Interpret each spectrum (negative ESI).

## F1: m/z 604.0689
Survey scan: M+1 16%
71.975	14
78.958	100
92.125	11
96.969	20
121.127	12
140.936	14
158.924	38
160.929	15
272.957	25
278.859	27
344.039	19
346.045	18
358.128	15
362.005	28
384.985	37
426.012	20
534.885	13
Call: Tentatively Guanosine diphosphate mannose, Nc1nc2c(ncn2C2OC(COP(=O)(O)OP(=O)(O)OC3OC(CO)C(O)C(O)C3O)C(O)C2O)c(=O)[nH]1 or a related isomer (C16H25N5O16P2, [M-H]-). Estimated probability 0.58. Retention 11.3 min. CE 30.
Structure candidates for C16H25N5O16P2 [M-H]-, most likely first: Guanosine diphosphate mannose, Nc1nc2c(ncn2C2OC(COP(=O)(O)OP(=O)(O)OC3OC(CO)C(O)C(O)C3O)C(O)C2O)c(=O)[nH]1 (0.34); not listed (0.66)

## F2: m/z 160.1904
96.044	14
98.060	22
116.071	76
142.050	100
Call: Unknown. The spectrum may be mixed. Retention 11.1 min. CE 30.

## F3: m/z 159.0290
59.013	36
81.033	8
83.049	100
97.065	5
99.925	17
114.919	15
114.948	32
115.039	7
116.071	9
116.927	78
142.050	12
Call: Ion formula probably C6H7O5-. The spectrum may be mixed. Retention 11.5 min. CE 30.

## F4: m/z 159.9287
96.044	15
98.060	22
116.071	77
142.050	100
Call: Unknown. The spectrum may be mixed. Retention 11.1 min. CE 30.

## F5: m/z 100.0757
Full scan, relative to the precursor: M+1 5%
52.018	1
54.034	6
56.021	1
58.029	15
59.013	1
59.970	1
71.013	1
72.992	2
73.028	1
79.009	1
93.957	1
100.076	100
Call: Ion C5H10NO-, likely [M-H]- of C5H11NO; structure open. Estimated probability 0.75. Retention 10.5 min. CE 30.

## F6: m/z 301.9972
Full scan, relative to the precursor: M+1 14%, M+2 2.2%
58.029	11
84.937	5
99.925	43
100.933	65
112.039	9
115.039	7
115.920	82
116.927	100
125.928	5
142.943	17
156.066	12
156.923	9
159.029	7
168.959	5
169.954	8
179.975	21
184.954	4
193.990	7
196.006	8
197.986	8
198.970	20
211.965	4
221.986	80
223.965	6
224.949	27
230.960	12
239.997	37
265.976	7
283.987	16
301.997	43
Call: Likely inorganic or metal-containing ion. Estimated probability 0.80. Retention 10.5 min. CE 30.

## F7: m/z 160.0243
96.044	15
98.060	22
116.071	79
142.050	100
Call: Unassigned. The spectrum may be mixed. Retention 11.1 min. CE 30.

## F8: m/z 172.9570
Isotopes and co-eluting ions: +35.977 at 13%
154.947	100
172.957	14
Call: Likely inorganic or metal-containing ion. Estimated probability 0.80. Retention 10.4 min. CE 30.

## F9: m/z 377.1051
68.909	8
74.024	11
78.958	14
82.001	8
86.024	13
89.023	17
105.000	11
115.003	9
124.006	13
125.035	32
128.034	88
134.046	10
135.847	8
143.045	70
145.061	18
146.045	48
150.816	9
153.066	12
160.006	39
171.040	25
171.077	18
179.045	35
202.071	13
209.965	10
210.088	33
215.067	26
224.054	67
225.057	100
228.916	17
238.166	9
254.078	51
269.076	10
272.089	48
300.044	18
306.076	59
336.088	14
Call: Unassigned. Retention 10.5 min. CE 30.

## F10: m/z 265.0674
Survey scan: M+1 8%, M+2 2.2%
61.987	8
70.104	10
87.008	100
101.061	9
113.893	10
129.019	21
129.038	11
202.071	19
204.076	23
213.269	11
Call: Tentative formulas, best first: C8H13N2O8- 0.83. The first would be C8H14N2O8 as [M-H]-. Retention 10.5 min. CE 30.

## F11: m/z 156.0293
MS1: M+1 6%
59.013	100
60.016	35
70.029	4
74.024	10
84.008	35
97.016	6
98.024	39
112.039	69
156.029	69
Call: Composition C5H3N5Na-; not identified further. Another ion of the same compound would help confirm this. Some main peaks are unassigned, so the spectrum may be mixed. Retention 10.7 min. CE 30.

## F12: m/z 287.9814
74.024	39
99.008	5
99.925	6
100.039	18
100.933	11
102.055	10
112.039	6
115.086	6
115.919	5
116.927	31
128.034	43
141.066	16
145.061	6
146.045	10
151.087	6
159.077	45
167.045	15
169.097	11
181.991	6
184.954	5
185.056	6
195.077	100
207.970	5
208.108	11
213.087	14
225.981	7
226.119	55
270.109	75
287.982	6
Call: Likely inorganic or metal-containing ion. This scan alone may not settle the call. Estimated probability 0.78. The spectrum may be mixed. Retention 10.6 min. CE 30.

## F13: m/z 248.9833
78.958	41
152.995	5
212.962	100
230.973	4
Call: Likely inorganic or metal-containing ion. Estimated probability 0.80. Retention 11.2 min. CE 30.

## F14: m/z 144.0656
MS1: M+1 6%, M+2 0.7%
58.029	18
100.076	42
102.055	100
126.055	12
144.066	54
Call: Likely 4-acetamidobutanoate, CC(=O)NCCCC(=O)O (C6H11NO3, [M-H]-). Class: Carboxylic acids and derivatives. Estimated probability 0.89. Retention 10.6 min. CE 30.
Structure candidates for C6H11NO3 [M-H]-, most likely first: 4-acetamidobutanoate, CC(=O)NCCCC(=O)O (0.89); not listed (0.11)

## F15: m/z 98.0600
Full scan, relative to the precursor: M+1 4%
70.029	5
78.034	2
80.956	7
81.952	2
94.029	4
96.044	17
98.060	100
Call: Mass differences fit C2H4 to 70.029. Retention 11.1 min. CE 30.

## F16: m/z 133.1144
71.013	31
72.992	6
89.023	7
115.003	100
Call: Unknown. The spectrum may be mixed. Retention 10.8 min. CE 30.

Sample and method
Species: Mus musculus
Acquired on: Thermo Q Exactive HF-X Orbitrap
Material: Liver
Method: HILIC negative mode
Genotype: hepatic Pptc7 knockout
Extract: acetonitrile/methanol/water 4/4/2
Treatment: fasting 18 h
Project: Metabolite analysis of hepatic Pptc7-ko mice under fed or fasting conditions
